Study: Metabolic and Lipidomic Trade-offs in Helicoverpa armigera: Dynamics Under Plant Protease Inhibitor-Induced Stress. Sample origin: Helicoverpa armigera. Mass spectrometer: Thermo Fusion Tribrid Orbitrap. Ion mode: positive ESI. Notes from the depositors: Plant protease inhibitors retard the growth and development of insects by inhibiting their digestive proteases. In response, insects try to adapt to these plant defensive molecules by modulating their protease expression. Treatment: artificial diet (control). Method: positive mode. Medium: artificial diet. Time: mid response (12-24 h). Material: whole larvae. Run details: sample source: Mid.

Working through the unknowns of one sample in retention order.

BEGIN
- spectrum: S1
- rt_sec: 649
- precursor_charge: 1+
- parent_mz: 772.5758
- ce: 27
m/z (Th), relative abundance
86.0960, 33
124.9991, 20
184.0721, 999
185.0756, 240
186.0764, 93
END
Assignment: The ion is C43H81NO8P+. Likely class: Glycerophospholipids. What was isolated is the M+2 isotope of that ion. Estimated probability 0.97.

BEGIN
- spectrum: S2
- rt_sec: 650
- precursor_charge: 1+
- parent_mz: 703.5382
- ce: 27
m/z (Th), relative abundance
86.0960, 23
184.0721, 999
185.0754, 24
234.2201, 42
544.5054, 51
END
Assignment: A weak lead: SM 33:2;O3, C38H75N2O7P, [M+H]+. Estimated probability 0.61. The spectrum may be mixed.
Peak formulas, by exact mass: m/z 184.0721 C5H15NO4P+ | m/z 234.2201 C16H28N+ | m/z 544.5054 C36H66NO2+

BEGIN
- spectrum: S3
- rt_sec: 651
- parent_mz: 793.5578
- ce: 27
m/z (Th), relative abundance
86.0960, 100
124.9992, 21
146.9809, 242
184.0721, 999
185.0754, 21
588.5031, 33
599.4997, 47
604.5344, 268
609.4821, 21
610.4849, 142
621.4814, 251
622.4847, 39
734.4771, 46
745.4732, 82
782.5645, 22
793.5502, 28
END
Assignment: Best ion formula, uncertain: C43H80NNaO8P+. What was isolated is the M+1 isotope of that ion. Estimated probability 0.85.
